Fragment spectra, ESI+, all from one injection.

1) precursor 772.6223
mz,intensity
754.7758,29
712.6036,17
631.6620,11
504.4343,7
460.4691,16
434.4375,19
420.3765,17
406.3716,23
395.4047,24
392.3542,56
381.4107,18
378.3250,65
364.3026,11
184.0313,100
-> A weak lead: PC 36:0, C44H88NO8P, [M+H-H2O]+. Confidence 0.56. Elutes at 64.2 min.
Peaks:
  381.4107 C26H53O+
  392.3542 C25H46NO2+
  434.4375 C29H56NO+
  712.6036 C42H83NO5P+ (C2H4O2 lost)

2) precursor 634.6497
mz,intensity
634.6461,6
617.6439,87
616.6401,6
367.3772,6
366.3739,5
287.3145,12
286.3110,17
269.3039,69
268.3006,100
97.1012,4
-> C42H84NO2+; most likely C42H83NO2 as [M+H]+. No structure assigned. Elutes at 65.5 min.

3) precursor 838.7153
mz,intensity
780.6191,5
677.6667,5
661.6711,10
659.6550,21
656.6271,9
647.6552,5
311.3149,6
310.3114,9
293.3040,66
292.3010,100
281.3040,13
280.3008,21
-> A weak lead: HexCer 44:2;O2, C50H95NO8, [M+H]+. Confidence 0.58. Elutes at 64.5 min.
Peaks:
  280.3008 C19H38N+
  292.3010 C20H38N+
  310.3114 C20H40NO+

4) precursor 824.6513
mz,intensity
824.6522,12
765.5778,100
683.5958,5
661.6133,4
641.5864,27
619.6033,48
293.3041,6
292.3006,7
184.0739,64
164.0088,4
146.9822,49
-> A weak lead: PC O-38:1, C46H92NO7P, [M+Na]+. Confidence 0.59. Elutes at 65.0 min.
Peaks:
  146.9822 C2H5NaO4P+
  164.0088 C2H8NNaO4P+
  292.3006 C20H38N+
  765.5778 C43H83NaO7P+ (C3H9N lost)
  824.6522 C46H92NNaO7P+ precursor

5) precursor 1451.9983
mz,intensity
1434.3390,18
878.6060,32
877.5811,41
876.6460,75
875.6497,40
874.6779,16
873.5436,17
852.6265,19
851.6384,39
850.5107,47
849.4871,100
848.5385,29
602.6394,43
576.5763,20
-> Tentative composition C81H145O17P2+. This ion alone may not settle the call. Much of the strong signal is not assigned to this ion. Elutes at 65.5 min.

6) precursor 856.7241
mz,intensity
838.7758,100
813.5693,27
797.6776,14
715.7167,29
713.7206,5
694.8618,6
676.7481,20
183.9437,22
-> Tentative composition C50H98NO9+. A better scan would help confirm this. Much of the strong signal is not assigned to this ion. Elutes at 64.5 min.

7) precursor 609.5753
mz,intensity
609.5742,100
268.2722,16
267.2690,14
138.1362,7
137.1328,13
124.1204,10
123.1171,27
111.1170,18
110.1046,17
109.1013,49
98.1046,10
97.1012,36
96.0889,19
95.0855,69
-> Low-mass fragments fit 137.1328 C10H17+, 123.1171 C9H15+, 111.1170 C8H15+, 109.1013 C8H13+, 97.1012 C7H13+, 95.0855 C7H11+. No confident formula. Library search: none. Elutes at 65.3 min.

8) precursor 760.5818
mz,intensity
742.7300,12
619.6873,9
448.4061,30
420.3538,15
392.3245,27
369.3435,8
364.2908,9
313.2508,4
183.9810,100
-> Tentative composition C42H83NO8P+. A better scan would help confirm this. Elutes at 65.5 min.

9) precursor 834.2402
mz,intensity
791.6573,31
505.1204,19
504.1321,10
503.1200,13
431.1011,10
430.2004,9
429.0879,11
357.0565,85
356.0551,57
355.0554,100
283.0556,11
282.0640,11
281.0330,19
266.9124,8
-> Likely siloxane background ion. A better scan would help confirm this. Confidence 0.93. Elutes at 65.2 min.

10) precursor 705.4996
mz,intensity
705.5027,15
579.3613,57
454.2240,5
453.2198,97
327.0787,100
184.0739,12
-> Tentative composition C45H70O4P+. Confidence 0.67. Elutes at 64.6 min.
Peaks:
  327.0787 C18H16O4P+
  453.2198 C27H34O4P+
  579.3613 C36H52O4P+
  705.5027 C45H70O4P+ precursor
Possible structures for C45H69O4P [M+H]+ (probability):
  tris(2-nonylphenyl) phosphate, CCCCCCCCCc1ccccc1OP(=O)(Oc1ccccc1CCCCCCCCC)Oc1ccccc1CCCCCCCCC (9%)
  tris[2-(7-methyloctyl)phenyl] phosphate, CC(C)CCCCCCc1ccccc1OP(=O)(Oc1ccccc1CCCCCCC(C)C)Oc1ccccc1CCCCCCC(C)C (7%)
  tris(4-nonylphenyl) phosphate, CCCCCCCCCc1ccc(OP(=O)(Oc2ccc(CCCCCCCCC)cc2)Oc2ccc(CCCCCCCCC)cc2)cc1 (7%)
  CCCCCCC(C)(C)c1ccc(OP(=O)(Oc2ccc(C(C)(C)CCCCCC)cc2)Oc2ccc(C(C)(C)CCCCCC)cc2)cc1 (in silico) (4%)
  none of these (73%)

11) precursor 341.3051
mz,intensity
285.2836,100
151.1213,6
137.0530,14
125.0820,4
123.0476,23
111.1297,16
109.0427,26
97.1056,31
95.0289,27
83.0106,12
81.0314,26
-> Composition C21H41O3+; not identified further. A better scan would help confirm this. Much of the strong signal is not assigned to this ion. Elutes at 65.3 min.

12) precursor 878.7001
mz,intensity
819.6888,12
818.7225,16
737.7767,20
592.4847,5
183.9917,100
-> Tentative composition C52H97NO7P+. A better scan would help confirm this. Confidence 0.69. Elutes at 65.4 min.
Peaks:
  183.9917 C7H5O4P+•
  592.4847 C36H67NO3P+
  819.6888 C50H94NO5P+•

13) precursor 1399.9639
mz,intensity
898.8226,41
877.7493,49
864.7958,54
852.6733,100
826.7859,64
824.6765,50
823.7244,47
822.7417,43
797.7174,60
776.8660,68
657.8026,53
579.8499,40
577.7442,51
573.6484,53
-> Tentative composition C75H142NaO17P2+. Much of the strong signal is not assigned to this ion. Elutes at 64.9 min.

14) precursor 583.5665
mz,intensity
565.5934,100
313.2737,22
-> Tentative composition C37H75O4+. A better scan would help confirm this. Much of the strong signal is not assigned to this ion. Elutes at 65.2 min.

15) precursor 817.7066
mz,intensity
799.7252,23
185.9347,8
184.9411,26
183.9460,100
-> Tentative composition C47H96N2O6P+. The selected precursor is its M+2 isotope peak. Elutes at 64.2 min.

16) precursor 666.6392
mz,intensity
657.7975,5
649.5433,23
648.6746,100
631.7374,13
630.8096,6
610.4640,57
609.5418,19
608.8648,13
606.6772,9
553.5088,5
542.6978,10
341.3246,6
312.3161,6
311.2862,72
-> Tentative composition C42H84NO4+. Much of the strong signal is not assigned to this ion. Elutes at 64.7 min.

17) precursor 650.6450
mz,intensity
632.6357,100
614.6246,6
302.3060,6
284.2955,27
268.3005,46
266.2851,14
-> A weak lead: Cer 42:1;O2, C42H83NO3, [M+H]+. Confidence 0.66. Elutes at 64.5 min.
Peaks:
  266.2851 C18H36N+
  268.3005 C18H38N+
  284.2955 C18H38NO+
  302.3060 C18H40NO2+
  614.6246 C42H80NO+ (2 H2O lost)
  632.6357 C42H82NO2+ (H2O lost)

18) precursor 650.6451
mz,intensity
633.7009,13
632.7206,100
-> Composition C42H84NO3+; not identified further. A better scan would help confirm this. Elutes at 65.6 min.

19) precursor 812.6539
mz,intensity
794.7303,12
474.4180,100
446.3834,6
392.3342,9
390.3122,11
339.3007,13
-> Composition C47H91NO7P+; not identified further. A better scan would help confirm this. Elutes at 65.3 min.

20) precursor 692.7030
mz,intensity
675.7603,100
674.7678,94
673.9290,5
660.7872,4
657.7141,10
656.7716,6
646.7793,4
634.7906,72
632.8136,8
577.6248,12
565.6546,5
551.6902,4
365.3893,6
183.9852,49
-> Likely inorganic or metal-containing ion. Confidence 0.65. Elutes at 65.5 min.

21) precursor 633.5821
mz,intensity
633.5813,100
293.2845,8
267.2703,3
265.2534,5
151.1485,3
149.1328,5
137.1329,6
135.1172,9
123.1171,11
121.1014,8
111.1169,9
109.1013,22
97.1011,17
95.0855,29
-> Tentative composition C41H77O4+. Confidence 0.81. Elutes at 65.3 min.
Peaks:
  95.0855 C7H11+
  97.1011 C7H13+
  109.1013 C8H13+
  111.1169 C8H15+
  121.1014 C9H13+
  123.1171 C9H15+
  135.1172 C10H15+
  137.1329 C10H17+
  149.1328 C11H17+
  151.1485 C11H19+
  265.2534 C18H33O+
  293.2845 C20H37O+
  633.5813 C41H77O4+ precursor

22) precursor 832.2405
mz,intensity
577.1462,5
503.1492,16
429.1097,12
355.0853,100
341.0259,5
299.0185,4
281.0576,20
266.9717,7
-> Likely siloxane background ion. A better scan would help confirm this. Confidence 0.93. Elutes at 65.1 min.

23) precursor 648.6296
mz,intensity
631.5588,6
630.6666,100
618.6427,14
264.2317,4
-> Likely inorganic or metal-containing ion. Confidence 0.80. Elutes at 64.9 min.

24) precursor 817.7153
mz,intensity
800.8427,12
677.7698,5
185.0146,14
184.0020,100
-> Tentative composition C47H98N2O6P+. A better scan would help confirm this. Elutes at 65.2 min.

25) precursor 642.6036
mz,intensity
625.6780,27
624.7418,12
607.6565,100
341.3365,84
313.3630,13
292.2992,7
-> Tentative composition C39H80NO5+. Much of the strong signal is not assigned to this ion. Elutes at 65.2 min.

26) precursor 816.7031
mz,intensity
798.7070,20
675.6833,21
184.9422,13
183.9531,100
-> Tentative composition C47H96N2O6P+. The selected precursor is its M+1 isotope peak. Elutes at 65.0 min.

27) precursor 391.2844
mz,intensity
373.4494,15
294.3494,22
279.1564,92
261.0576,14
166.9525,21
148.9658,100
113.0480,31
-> Tentative composition C24H39O4+. A better scan would help confirm this. Much of the strong signal is not assigned to this ion. Elutes at 65.6 min.

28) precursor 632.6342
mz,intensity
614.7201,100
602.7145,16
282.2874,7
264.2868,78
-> Tentative composition C42H82NO2+. A better scan would help confirm this. Much of the strong signal is not assigned to this ion. Elutes at 65.6 min.

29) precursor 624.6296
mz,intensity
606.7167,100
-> Composition C40H82NO3+; not identified further. A better scan would help confirm this. Much of the strong signal is not assigned to this ion. Elutes at 64.5 min.

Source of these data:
Organism or sample type: Homo sapiens
Acquired on: LTQ Orbitrap Velos
Material: Calu-3 2B4 cells
Treatment: icMERS-CoV infection
Time: 0 hours
Method: lipidomics, positive mode
Title: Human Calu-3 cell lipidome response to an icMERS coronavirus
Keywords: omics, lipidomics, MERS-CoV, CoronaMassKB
